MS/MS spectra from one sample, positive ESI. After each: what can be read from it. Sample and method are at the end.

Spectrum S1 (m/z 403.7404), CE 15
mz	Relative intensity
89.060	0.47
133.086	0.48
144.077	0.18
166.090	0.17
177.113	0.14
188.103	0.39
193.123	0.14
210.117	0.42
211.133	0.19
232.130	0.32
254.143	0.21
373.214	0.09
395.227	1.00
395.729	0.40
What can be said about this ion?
Small ions: 144.077 C5H10N3O2+, 133.086 C6H13O3+, 89.060 C4H9O2+.

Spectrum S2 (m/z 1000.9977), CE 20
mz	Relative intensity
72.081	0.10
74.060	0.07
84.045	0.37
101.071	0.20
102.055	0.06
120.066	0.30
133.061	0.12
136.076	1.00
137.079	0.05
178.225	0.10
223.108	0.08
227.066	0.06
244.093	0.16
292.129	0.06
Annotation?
Small ions: 136.076 C8H10NO+, 120.066 C4H10NO3+, 102.055 C4H8NO2+, 101.071 C4H9N2O+, 84.045 C4H6NO+, 74.060 C3H8NO+, 72.081 C4H10N+.

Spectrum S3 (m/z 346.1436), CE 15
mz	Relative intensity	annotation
176.082	0.07	C9H10N3O+
193.109	0.03	C9H13N4O+
219.124	0.14	C11H15N4O+
323.078	0.01
346.143	1.00	precursor
Which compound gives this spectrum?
C17H21ClN5O+; most likely C17H20ClN5O as [M+H]+. No structure assigned. (p = 0.88).
Structure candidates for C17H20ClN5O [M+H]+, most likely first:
O=c1n(CCCNCCNc2cccc(Cl)c2)nc2ccccn12 (0.49)
none of these (0.51)

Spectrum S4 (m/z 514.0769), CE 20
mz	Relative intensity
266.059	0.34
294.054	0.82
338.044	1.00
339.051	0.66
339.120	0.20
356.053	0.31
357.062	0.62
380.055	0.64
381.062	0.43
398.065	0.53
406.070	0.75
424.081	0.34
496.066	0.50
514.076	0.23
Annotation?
Mass differences fit H2O to 496.066, C6H8O6 to 338.044.

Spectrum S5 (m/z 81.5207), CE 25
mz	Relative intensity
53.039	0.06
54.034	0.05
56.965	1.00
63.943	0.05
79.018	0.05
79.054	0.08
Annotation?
Unknown.

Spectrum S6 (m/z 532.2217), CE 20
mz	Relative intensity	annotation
217.159	1.00	C15H21O+
235.169	0.92	C15H23O2+
411.202	0.52	C21H31O8+
532.222	0.18	precursor
What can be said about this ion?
Ion formula probably C24H38NO10S+. (p = 0.67).

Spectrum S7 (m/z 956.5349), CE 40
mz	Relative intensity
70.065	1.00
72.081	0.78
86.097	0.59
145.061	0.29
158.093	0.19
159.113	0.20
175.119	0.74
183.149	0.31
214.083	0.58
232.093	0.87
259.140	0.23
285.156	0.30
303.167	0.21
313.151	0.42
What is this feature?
Small ions: 159.113 C7H15N2O2+, 158.093 C6H12N3O2+, 145.061 C5H9N2O3+, 86.097 C5H12N+, 72.081 C4H10N+, 70.065 C4H8N+.

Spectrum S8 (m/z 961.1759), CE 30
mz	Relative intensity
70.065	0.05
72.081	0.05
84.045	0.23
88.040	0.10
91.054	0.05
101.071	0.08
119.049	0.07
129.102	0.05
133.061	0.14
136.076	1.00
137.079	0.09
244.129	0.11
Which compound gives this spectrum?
Small ions: 136.076 C8H10NO+, 129.102 C6H13N2O+, 101.071 C4H9N2O+, 91.054 C7H7+, 88.040 C3H6NO2+, 84.045 C4H6NO+, 72.081 C4H10N+, 70.065 C4H8N+.

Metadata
Study organism: Homo sapiens
Data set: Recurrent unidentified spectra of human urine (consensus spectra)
